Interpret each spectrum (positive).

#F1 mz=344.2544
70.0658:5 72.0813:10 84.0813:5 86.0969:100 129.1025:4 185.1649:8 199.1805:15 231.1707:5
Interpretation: Tentatively Leu-Ile-Val, CCC(C)C(NC(=O)C(N)CC(C)C)C(=O)NC(C(=O)O)C(C)C or a related isomer (C17H33N3O4, [M+H]+). Confidence 0.52. Retention 4.1 min.
Peak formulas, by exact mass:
231.1707 C11H23N2O3+
199.1805 C11H23N2O+
185.1649 C10H21N2O+
129.1025 C6H13N2O+
86.0969 C5H12N+
84.0813 C5H10N+
72.0813 C4H10N+
70.0658 C4H8N+
Chance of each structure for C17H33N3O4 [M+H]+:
Ile-Ile-Val, CCC(C)C(N)C(=O)NC(C(=O)NC(C(=O)O)C(C)C)C(C)CC: 0.18
Leu-Ile-Val, CCC(C)C(NC(=O)C(N)CC(C)C)C(=O)NC(C(=O)O)C(C)C: 0.07
Ile-Leu-Val, CCC(C)C(N)C(=O)NC(CC(C)C)C(=O)NC(C(=O)O)C(C)C: 0.07
Leu-Leu-Val, CC(C)CC(N)C(=O)NC(CC(C)C)C(=O)NC(C(=O)O)C(C)C: 0.05
other: 0.63

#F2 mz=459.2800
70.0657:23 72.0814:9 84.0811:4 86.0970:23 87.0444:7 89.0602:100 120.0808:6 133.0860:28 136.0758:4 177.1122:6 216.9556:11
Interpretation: Fragments with one fitting formula: 133.0860 C6H13O3+, 120.0808 C8H10N+, 89.0602 C4H9O2+, 87.0444 C4H7O2+, 86.0970 C5H12N+, 72.0814 C4H10N+, 70.0657 C4H8N+. Commonly read as 133.0860 (polyethylene glycol unit), 89.0602 (polyethylene glycol unit), 86.0970 (leucine or isoleucine immonium), though other structures fit. Formula: undetermined. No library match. Retention 4.6 min.

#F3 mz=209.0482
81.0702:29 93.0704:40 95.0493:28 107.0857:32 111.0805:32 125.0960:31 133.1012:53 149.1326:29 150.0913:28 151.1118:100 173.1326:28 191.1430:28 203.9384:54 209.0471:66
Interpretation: Likely inorganic or metal-containing ion. A better scan would help confirm this. Confidence 0.78. Retention 4.3 min.

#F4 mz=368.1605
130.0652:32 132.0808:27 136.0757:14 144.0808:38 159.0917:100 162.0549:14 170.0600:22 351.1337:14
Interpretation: [M+H]+ of C20H21N3O4; probably Tryptophyltyrosine, NC(Cc1c[nH]c2ccccc12)C(=O)NC(Cc1ccc(O)cc1)C(=O)O or a near isomer. Confidence 0.72. Retention 4.1 min.
Peak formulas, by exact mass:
170.0600 C11H8NO+
162.0549 C9H8NO2+
159.0917 C10H11N2+
144.0808 C10H10N+
136.0757 C8H10NO+
132.0808 C9H10N+
130.0652 C9H8N+
Chance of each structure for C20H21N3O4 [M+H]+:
Tryptophyltyrosine, NC(Cc1c[nH]c2ccccc12)C(=O)NC(Cc1ccc(O)cc1)C(=O)O: 0.72
YW dipeptide, NC(Cc1ccc(O)cc1)C(=O)NC(Cc1c[nH]c2ccccc12)C(=O)O: 0.04
other: 0.24

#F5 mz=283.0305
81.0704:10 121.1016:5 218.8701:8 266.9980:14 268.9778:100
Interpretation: Likely inorganic or metal-containing ion. A better scan would help confirm this. Confidence 0.78. Retention 4.9 min.

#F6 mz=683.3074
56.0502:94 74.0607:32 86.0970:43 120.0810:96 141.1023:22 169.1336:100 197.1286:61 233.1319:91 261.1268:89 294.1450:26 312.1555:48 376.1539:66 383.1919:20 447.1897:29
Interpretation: Fragments with one fitting formula: 169.1336 C9H17N2O+, 141.1023 C7H13N2O+, 120.0810 C8H10N+, 86.0970 C5H12N+, 74.0607 C3H8NO+. Commonly read as 120.0810 (phenylalanine immonium), 86.0970 (leucine or isoleucine immonium), though other structures fit. Formula: undetermined. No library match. Retention 4.7 min.

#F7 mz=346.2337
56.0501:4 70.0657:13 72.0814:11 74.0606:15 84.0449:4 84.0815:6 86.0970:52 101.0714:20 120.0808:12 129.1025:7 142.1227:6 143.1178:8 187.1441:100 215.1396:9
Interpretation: Tentatively Thr-Leu-Ile, CCC(C)C(NC(=O)C(CC(C)C)NC(=O)C(N)C(C)O)C(=O)O or a related isomer (C16H31N3O5, [M+H]+). Class: Polypeptides. Confidence 0.52. Retention 4.1 min.
Peak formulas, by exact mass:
215.1396 C10H19N2O3+
187.1441 C9H19N2O2+
143.1178 C7H15N2O+
142.1227 C8H16NO+
129.1025 C6H13N2O+
120.0808 C8H10N+
101.0714 C4H9N2O+
86.0970 C5H12N+
84.0815 C5H10N+
84.0449 C4H6NO+
74.0606 C3H8NO+
72.0814 C4H10N+
70.0657 C4H8N+
56.0501 C3H6N+
Chance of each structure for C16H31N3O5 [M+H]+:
Thr-Ile-Ile, CCC(C)C(NC(=O)C(NC(=O)C(N)C(C)O)C(C)CC)C(=O)O: 0.13
Thr-Ile-Leu, CCC(C)C(NC(=O)C(N)C(C)O)C(=O)NC(CC(C)C)C(=O)O: 0.07
Thr-Leu-Ile, CCC(C)C(NC(=O)C(CC(C)C)NC(=O)C(N)C(C)O)C(=O)O: 0.05
other: 0.75

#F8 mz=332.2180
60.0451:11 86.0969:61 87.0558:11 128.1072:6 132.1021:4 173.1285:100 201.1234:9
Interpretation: Tentatively Ser-Ile-Leu, CCC(C)C(NC(=O)C(N)CO)C(=O)NC(CC(C)C)C(=O)O or a related isomer (C15H29N3O5, [M+H]+). Class: Carboxylic acids and derivatives. Confidence 0.51. Retention 4.1 min.
Peak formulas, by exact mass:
201.1234 C9H17N2O3+
173.1285 C8H17N2O2+
132.1021 C6H14NO2+
128.1072 C7H14NO+
87.0558 C3H7N2O+
86.0969 C5H12N+
60.0451 C2H6NO+
Chance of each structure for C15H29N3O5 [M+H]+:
Ser-Ile-Ile, CCC(C)C(NC(=O)C(NC(=O)C(N)CO)C(C)CC)C(=O)O: 0.16
Ser-Ile-Leu, CCC(C)C(NC(=O)C(N)CO)C(=O)NC(CC(C)C)C(=O)O: 0.10
Ser-Leu-Leu, CC(C)CC(NC(=O)C(CC(C)C)NC(=O)C(N)CO)C(=O)O: 0.04
Ser-Leu-Ile, CCC(C)C(NC(=O)C(CC(C)C)NC(=O)C(N)CO)C(=O)O: 0.04
other: 0.66

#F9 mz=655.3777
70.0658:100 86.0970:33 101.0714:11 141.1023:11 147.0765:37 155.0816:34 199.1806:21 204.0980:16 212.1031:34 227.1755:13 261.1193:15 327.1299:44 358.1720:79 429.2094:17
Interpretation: Fragments with one fitting formula: 155.0816 C7H11N2O2+, 147.0765 C5H11N2O3+, 141.1023 C7H13N2O+, 101.0714 C4H9N2O+, 86.0970 C5H12N+, 70.0658 C4H8N+. Commonly read as 86.0970 (leucine or isoleucine immonium), 70.0658 (proline immonium), though other structures fit. Formula: undetermined. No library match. Retention 3.4 min.

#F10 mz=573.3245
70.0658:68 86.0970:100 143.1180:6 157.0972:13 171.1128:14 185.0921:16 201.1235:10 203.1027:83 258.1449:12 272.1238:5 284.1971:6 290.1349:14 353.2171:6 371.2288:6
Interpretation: Tentative composition C25H45N6O9+. Confidence 0.50. Retention 3.9 min.
Peak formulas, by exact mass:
371.2288 C16H35O9+
353.2171 C16H33O8+
290.1349 C11H20N3O6+
284.1971 C14H26N3O3+
258.1449 C11H20N3O4+
203.1027 C8H15N2O4+
201.1235 C9H17N2O3+
185.0921 C8H13N2O3+
171.1128 C8H15N2O2+
157.0972 C7H13N2O2+
143.1180 C7H15N2O+
86.0970 C5H12N+
70.0658 C4H8N+

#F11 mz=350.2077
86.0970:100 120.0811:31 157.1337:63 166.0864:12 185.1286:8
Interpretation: [M+H]+ of C18H27N3O4; probably Ile-Ala-Phe, CCC(C)C(N)C(=O)NC(C)C(=O)NC(Cc1ccccc1)C(=O)O or a near isomer. Class: Polypeptides. Confidence 0.72. Retention 4.9 min.
Peak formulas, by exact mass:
185.1286 C9H17N2O2+
166.0864 C9H12NO2+
157.1337 C8H17N2O+
120.0811 C8H10N+
86.0970 C5H12N+
Chance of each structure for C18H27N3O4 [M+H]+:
Ile-Ala-Phe, CCC(C)C(N)C(=O)NC(C)C(=O)NC(Cc1ccccc1)C(=O)O: 0.72
Leu-Ala-Phe, CC(C)CC(N)C(=O)NC(C)C(=O)NC(Cc1ccccc1)C(=O)O: 0.06
other: 0.22

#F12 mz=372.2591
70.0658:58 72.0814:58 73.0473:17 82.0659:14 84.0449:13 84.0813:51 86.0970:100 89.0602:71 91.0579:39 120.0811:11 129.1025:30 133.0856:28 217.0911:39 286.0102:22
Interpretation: Ion formula C16H38NO8+; adduct and structure open. A better scan would help confirm this. Confidence 0.94. Retention 3.7 min.
Peak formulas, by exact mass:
133.0856 C6H13O3+
89.0602 C4H9O2+

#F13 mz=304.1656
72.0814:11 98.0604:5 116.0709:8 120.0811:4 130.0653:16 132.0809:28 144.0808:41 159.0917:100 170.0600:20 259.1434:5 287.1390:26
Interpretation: [M+H]+ of C16H21N3O3; probably tryptophylvaline, CC(C)C(NC(=O)C(N)Cc1c[nH]c2ccccc12)C(=O)O or a near isomer. Confidence 0.75. Retention 3.5 min.
Peak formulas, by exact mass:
287.1390 C16H19N2O3+ loss of NH3
170.0600 C11H8NO+
159.0917 C10H11N2+
144.0808 C10H10N+
132.0809 C9H10N+
130.0653 C9H8N+
120.0811 C8H10N+
116.0709 C5H10NO2+
98.0604 C5H8NO+
72.0814 C4H10N+
Chance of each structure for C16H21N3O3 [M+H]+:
tryptophylvaline, CC(C)C(NC(=O)C(N)Cc1c[nH]c2ccccc12)C(=O)O: 0.75
other: 0.25

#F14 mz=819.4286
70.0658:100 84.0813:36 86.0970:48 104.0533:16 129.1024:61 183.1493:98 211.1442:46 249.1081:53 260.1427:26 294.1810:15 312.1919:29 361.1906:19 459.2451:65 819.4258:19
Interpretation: Fragments with one fitting formula: 129.1024 C6H13N2O+, 86.0970 C5H12N+, 84.0813 C5H10N+, 70.0658 C4H8N+. Commonly read as 86.0970 (leucine or isoleucine immonium), 84.0813 (lysine or pipecolate immonium), 70.0658 (proline immonium), though other structures fit. Formula: undetermined. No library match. Retention 3.4 min.

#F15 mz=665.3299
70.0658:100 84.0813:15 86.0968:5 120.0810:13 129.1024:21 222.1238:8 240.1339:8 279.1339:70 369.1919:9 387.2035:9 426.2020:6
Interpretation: Fragments with one fitting formula: 129.1024 C6H13N2O+, 120.0810 C8H10N+, 86.0968 C5H12N+, 84.0813 C5H10N+, 70.0658 C4H8N+. Commonly read as 84.0813 (lysine or pipecolate immonium), 70.0658 (proline immonium), though other structures fit. Formula: undetermined. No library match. Retention 5.0 min.

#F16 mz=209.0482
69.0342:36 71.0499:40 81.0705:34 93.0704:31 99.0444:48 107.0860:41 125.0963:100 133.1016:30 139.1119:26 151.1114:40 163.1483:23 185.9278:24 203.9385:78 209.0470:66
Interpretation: Likely inorganic or metal-containing ion. A better scan would help confirm this. Confidence 0.78. Retention 4.8 min.

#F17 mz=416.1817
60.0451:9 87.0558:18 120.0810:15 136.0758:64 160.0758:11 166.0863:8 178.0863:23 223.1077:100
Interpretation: [M+H]+ of C21H25N3O6; probably Ser-Tyr-Phe, NC(CO)C(=O)NC(Cc1ccc(O)cc1)C(=O)NC(Cc1ccccc1)C(=O)O or a near isomer. Confidence 0.72. Retention 4.3 min.
Peak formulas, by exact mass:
223.1077 C11H15N2O3+
178.0863 C10H12NO2+
166.0863 C9H12NO2+
160.0758 C10H10NO+
136.0758 C8H10NO+
120.0810 C8H10N+
87.0558 C3H7N2O+
60.0451 C2H6NO+
Chance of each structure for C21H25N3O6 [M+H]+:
Ser-Tyr-Phe, NC(CO)C(=O)NC(Cc1ccc(O)cc1)C(=O)NC(Cc1ccccc1)C(=O)O: 0.72
Ser-Phe-Tyr, NC(CO)C(=O)NC(Cc1ccccc1)C(=O)NC(Cc1ccc(O)cc1)C(=O)O: 0.03
other: 0.25

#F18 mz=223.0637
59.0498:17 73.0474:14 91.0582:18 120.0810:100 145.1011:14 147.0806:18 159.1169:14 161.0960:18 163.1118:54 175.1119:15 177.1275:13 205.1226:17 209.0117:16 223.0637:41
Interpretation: Fragments with one fitting formula: 120.0810 C8H10N+. Commonly read as 120.0810 (phenylalanine immonium), though other structures fit. Formula: undetermined. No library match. Retention 4.7 min.

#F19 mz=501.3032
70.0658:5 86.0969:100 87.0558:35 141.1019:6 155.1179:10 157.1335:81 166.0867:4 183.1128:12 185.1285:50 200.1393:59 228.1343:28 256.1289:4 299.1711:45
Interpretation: C22H41N6O7+; most likely C22H40N6O7 as [M+H]+. No structure assigned. Confidence 0.71. Retention 3.7 min.
Peak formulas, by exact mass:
228.1343 C10H18N3O3+
200.1393 C9H18N3O2+
185.1285 C9H17N2O2+
183.1128 C9H15N2O2+
166.0867 C9H12NO2+
157.1335 C8H17N2O+
155.1179 C8H15N2O+
141.1019 C7H13N2O+
87.0558 C3H7N2O+
86.0969 C5H12N+
70.0658 C4H8N+

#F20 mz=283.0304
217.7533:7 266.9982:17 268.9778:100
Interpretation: Likely inorganic or metal-containing ion. Confidence 0.80. Retention 4.4 min.

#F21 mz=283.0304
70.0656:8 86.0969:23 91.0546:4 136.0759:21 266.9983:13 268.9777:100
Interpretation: Likely inorganic or metal-containing ion. Confidence 0.80. Retention 4.0 min.

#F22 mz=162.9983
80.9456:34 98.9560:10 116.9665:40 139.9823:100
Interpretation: Likely inorganic or metal-containing ion. Confidence 0.80. Retention 3.2 min.

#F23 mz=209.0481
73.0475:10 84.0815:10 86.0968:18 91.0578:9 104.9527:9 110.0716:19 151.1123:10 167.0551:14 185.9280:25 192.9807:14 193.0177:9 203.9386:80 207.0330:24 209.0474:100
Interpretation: Likely inorganic or metal-containing ion. A better scan would help confirm this. Confidence 0.78. Retention 3.4 min.

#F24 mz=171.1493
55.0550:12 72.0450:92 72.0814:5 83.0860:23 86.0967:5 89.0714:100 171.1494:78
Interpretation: C9H19N2O+; most likely C9H18N2O as [M+H]+. No structure assigned. Confidence 0.90. Retention 4.8 min.
Peak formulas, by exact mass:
171.1494 C9H19N2O+ precursor
89.0714 C3H9N2O+ loss of C6H10
86.0967 C5H12N+ loss of C4H7NO
83.0860 C6H11+ loss of C3H8N2O
72.0814 C4H10N+ loss of C5H9NO
72.0450 C3H6NO+ loss of C6H13N
55.0550 C4H7+
Chance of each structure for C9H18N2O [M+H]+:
3-Cyclohexyl-1,1-dimethylurea, CN(C)C(=O)NC1CCCCC1: 0.28
other: 0.72

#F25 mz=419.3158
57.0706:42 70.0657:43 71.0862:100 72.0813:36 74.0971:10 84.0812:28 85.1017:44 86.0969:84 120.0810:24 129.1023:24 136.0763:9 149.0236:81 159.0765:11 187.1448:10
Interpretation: Fragments with one fitting formula: 159.0765 C6H11N2O3+, 136.0763 C8H10NO+, 129.1023 C6H13N2O+, 120.0810 C8H10N+, 86.0969 C5H12N+, 85.1017 C6H13+, 84.0812 C5H10N+, 74.0971 C4H12N+, 72.0813 C4H10N+, 71.0862 C5H11+, 70.0657 C4H8N+. Commonly read as 120.0810 (phenylalanine immonium), 86.0969 (leucine or isoleucine immonium), 84.0812 (lysine or pipecolate immonium), though other structures fit. Formula: undetermined. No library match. Retention 4.8 min.

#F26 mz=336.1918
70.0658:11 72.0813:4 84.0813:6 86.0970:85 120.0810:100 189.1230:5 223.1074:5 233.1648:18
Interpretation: Tentatively Leu-Phe-Gly, CC(C)CC(N)C(=O)NC(Cc1ccccc1)C(=O)NCC(=O)O or a related isomer (C17H25N3O4, [M+H]+). Class: Polypeptides. Confidence 0.52. Retention 3.3 min.
Peak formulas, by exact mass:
233.1648 C14H21N2O+
223.1074 C11H15N2O3+
189.1230 C8H17N2O3+
120.0810 C8H10N+
86.0970 C5H12N+
84.0813 C5H10N+
72.0813 C4H10N+
70.0658 C4H8N+
Chance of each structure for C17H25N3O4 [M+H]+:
Leu-Phe-Gly, CC(C)CC(N)C(=O)NC(Cc1ccccc1)C(=O)NCC(=O)O: 0.38
Ile-Phe-Gly, CCC(C)C(N)C(=O)NC(Cc1ccccc1)C(=O)NCC(=O)O: 0.07
other: 0.55

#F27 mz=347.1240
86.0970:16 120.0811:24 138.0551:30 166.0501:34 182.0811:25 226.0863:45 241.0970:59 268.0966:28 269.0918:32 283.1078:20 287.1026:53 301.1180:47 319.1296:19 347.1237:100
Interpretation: C17H19N2O6+; most likely C17H18N2O6 as [M+H]+. No structure assigned. Confidence 0.80. Retention 4.9 min.
Peak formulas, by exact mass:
347.1237 C17H19N2O6+ precursor
319.1296 C16H19N2O5+ loss of CO
287.1026 C15H15N2O4+ loss of C2H4O2
283.1078 C16H15N2O3+ loss of CH2O2 + H2O
268.0966 C16H14NO3+ loss of CH5NO3
241.0970 C14H13N2O2+
226.0863 C14H12NO2+
182.0811 C9H12NO3+
166.0501 C8H8NO3+
138.0551 C7H8NO2+
120.0811 C8H10N+
86.0970 C5H12N+

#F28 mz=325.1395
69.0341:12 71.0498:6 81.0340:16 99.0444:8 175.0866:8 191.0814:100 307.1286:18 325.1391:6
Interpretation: [M+H]+ of C15H20N2O6, probably Quinoxalinedione + 2Methyl +, Cc1cc2[nH]c(=O)c(=O)n(CC(O)C(O)C(O)CO)c2cc1C. Class: Diazanaphthalenes. Confidence 0.72. Retention 4.4 min.
Peak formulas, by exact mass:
325.1391 C15H21N2O6+ precursor
191.0814 C10H11N2O2+ (piece *n1c(=O)c(=O)[nH]c2cc(C)c(C)cc21)
175.0866 C10H11N2O+
99.0444 C5H7O2+
81.0340 C5H5O+
71.0498 C4H7O+
69.0341 C4H5O+
Chance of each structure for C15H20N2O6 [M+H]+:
Quinoxalinedione + 2Methyl +, Cc1cc2[nH]c(=O)c(=O)n(CC(O)C(O)C(O)CO)c2cc1C: 0.72
other: 0.28

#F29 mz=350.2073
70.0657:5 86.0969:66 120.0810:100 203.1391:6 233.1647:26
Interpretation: Tentatively Phe-Ile-Ala, CCC(C)C(NC(=O)C(N)Cc1ccccc1)C(=O)NC(C)C(=O)O or a related isomer (C18H27N3O4, [M+H]+). Confidence 0.52. Retention 3.6 min.
Peak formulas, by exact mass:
233.1647 C14H21N2O+
203.1391 C9H19N2O3+
120.0810 C8H10N+
86.0969 C5H12N+
70.0657 C4H8N+
Chance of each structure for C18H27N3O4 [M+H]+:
Phe-Ile-Ala, CCC(C)C(NC(=O)C(N)Cc1ccccc1)C(=O)NC(C)C(=O)O: 0.07
Leu-Phe-Ala, CC(C)CC(N)C(=O)NC(Cc1ccccc1)C(=O)NC(C)C(=O)O: 0.06
Ile-Phe-Ala, CCC(C)C(N)C(=O)NC(Cc1ccccc1)C(=O)NC(C)C(=O)O: 0.04
Phe-Ala-Ile, CCC(C)C(NC(=O)C(C)NC(=O)C(N)Cc1ccccc1)C(=O)O: 0.03
other: 0.80

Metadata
Organism or sample type: Chlorogloeopsis fritschii PCC 6912
Acquired on: Q Exactive HF
Sample metadata: setting: shaking flask culture; extract: solid phase extraction; material: culture supernatant
Title: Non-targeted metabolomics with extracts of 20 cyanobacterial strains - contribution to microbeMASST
